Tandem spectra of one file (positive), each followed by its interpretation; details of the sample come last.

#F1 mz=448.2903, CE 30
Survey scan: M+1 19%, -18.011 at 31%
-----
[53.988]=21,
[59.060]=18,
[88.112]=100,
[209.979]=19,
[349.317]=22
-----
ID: Low-mass fragments fit 88.112 C5H14N+, 59.060 C2H7N2+. Retention time: 480 s.

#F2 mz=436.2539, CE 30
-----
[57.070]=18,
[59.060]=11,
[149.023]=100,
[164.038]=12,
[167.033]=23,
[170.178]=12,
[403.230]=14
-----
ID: Low-mass fragments fit 59.060 C2H7N2+, 57.070 C4H9+. The spectrum may be mixed. Retention time: 477 s.

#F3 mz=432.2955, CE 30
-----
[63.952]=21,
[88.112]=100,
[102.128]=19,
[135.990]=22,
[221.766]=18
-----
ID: Tentative composition C22H42NO7+. This scan alone may not settle the call. The spectrum may be mixed. Retention time: 477 s.
Peak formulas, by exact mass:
102.128: C6H16N+
88.112: C5H14N+

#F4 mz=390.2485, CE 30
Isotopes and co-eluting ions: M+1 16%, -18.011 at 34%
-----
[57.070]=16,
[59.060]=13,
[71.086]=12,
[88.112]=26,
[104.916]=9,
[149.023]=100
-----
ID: Low-mass fragments fit 88.112 C5H14N+, 71.086 C5H11+, 59.060 C2H7N2+, 57.070 C4H9+. Retention time: 480 s.

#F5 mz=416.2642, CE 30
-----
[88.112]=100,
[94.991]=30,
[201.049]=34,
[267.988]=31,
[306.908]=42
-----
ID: Tentative composition C21H38NO7+. This ion alone may not settle the call. Some main peaks are unassigned, so the spectrum may be mixed. The spectrum may be mixed. Retention time: 478 s.

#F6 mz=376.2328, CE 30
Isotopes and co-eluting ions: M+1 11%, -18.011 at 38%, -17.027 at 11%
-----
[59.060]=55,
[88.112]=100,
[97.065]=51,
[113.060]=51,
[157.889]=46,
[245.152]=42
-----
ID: Tentative composition C18H34NO7+. This scan alone may not settle the call. Retention time: 479 s.
Peak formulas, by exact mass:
113.060: C6H9O2+
97.065: C6H9O+
88.112: C5H14N+

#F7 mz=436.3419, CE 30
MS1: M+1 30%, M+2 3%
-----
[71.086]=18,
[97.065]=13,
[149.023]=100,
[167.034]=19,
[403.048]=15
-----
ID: Likely formula C26H42O4 ([M+NH4]+, ion C26H46NO4+). Likely class: Benzene and substituted derivatives. Retention time: 479 s.
Peak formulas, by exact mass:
167.034: C8H7O4+
149.023: C8H5O3+
97.065: C6H9O+
71.086: C5H11+
Chance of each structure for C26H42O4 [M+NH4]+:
Dinonyl phthalate, CCCCCCCCCOC(=O)c1ccccc1C(=O)OCCCCCCCCC 11%
Octyl decyl phthalate, CCCCCCCCCCOC(=O)c1ccccc1C(=O)OCCCCCCCC 5%
1-O-heptyl 2-O-undecyl benzene-1,2-dicarboxylate, CCCCCCCCCCCOC(=O)c1ccccc1C(=O)OCCCCCCC 4%
bis(2-ethylheptyl) benzene-1,2-dicarboxylate, CCCCCC(CC)COC(=O)c1ccccc1C(=O)OCC(CC)CCCCC 3%
other 77%

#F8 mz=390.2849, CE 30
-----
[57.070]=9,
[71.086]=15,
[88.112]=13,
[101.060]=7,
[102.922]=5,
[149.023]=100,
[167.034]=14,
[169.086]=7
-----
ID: Tentative composition C20H40NO6+. This ion alone may not settle the call. The spectrum may be mixed. Retention time: 480 s.
Peak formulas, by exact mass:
169.086: C9H13O3+
167.034: C8H7O4+
149.023: C8H5O3+
101.060: C5H9O2+
88.112: C5H14N+
71.086: C5H11+
57.070: C4H9+

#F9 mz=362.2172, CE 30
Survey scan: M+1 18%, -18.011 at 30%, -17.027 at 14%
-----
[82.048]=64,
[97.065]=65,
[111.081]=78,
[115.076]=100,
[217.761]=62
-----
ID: Tentative composition C17H32NO7+. Retention time: 479 s.
Peak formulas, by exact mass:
115.076: C6H11O2+
111.081: C7H11O+
97.065: C6H9O+
Chance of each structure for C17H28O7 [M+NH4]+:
Monic acid A, CC(=CC(=O)O)CC1OCC(CC2OC2C(C)C(C)O)C(O)C1O 18%
other 82%

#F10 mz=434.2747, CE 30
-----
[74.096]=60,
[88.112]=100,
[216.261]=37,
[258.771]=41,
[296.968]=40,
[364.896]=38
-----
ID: Tentative composition C21H40NO8+. This scan alone may not settle the call. The spectrum may be mixed. Retention time: 477 s.
Peak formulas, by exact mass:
88.112: C5H14N+
74.096: C4H12N+

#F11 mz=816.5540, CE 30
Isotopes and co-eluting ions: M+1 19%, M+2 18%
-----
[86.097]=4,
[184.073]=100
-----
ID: Tentative composition C47H79NO8P+. This scan alone may not settle the call. Retention time: 478 s.
Peak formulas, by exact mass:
184.073: C5H15NO4P+
86.097: C5H12N+

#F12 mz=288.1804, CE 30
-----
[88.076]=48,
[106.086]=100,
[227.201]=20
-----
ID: Ion formula C14H26NO5+; adduct and structure open. This scan alone may not settle the call. The spectrum may be mixed. Retention time: 479 s.
Peak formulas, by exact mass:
106.086: C4H12NO2+
88.076: C4H10NO+
Chance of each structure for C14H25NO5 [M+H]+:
O=C(O)CC1(CC(=O)N(CCO)CCO)CCCCC1 28%
other 72%

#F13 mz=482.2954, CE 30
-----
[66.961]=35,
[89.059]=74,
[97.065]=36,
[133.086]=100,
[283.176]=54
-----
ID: Tentative composition C22H44NO10+. The spectrum may be mixed. Retention time: 479 s.
Peak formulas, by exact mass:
133.086: C6H13O3+
97.065: C6H9O+
89.059: C4H9O2+

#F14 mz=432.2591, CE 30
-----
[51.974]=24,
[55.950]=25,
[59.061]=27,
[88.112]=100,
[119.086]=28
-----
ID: Low-mass fragments fit 119.086 C9H11+, 88.112 C5H14N+. The spectrum may be mixed. Retention time: 479 s.

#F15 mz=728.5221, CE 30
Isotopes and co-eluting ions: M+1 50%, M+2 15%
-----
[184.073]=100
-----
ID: Likely formula C40H74NO8P ([M+H]+, ion C40H75NO8P+). Likely class: Glycerophospholipids. Retention time: 479 s.
Peak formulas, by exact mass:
184.073: C5H15NO4P+

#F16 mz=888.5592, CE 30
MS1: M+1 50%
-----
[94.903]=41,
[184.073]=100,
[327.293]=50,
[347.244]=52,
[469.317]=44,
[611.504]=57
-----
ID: Tentative composition C46H83NO13P+. Retention time: 478 s.
Peak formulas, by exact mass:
611.504: C43H65NO+•
469.317: C29H43NO4+•
347.244: C21H33NO3+•
184.073: C5H15NO4P+

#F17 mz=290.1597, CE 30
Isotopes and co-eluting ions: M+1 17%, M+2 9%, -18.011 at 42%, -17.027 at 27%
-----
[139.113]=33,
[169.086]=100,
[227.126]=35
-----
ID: Likely formula C13H20O6 ([M+NH4]+, ion C13H24NO6+). This scan alone may not settle the call. Retention time: 479 s.
Peak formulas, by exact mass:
169.086: C9H13O3+

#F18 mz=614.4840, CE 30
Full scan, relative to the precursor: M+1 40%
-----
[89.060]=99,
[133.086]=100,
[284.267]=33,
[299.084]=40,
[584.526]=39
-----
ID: Tentative composition C31H68NO10+. Retention time: 478 s.
Peak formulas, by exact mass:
133.086: C6H13O3+
89.060: C4H9O2+
Chance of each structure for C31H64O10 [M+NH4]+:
CCCCCCCCCCCCCOCCOCCOCCOCCOCCOCCOCCOCCOCCO 18%
other 82%

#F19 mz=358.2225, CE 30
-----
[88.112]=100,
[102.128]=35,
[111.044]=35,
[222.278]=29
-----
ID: Tentative composition C18H32NO6+. This ion alone may not settle the call. The spectrum may be mixed. Retention time: 478 s.
Peak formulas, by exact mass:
111.044: C6H7O2+
102.128: C6H16N+
88.112: C5H14N+

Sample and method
Organism: Caenorhabditis elegans
MS platform: Thermo Orbitrap ID-X Tribrid
Genotype: osm-8(dr170) mutant
Method: positive mode lipidomics, C18
Time: day 1 adult
Medium: NGM plates with OP50, 51 mM NaCl
Material: whole worms (day 1 adults)
This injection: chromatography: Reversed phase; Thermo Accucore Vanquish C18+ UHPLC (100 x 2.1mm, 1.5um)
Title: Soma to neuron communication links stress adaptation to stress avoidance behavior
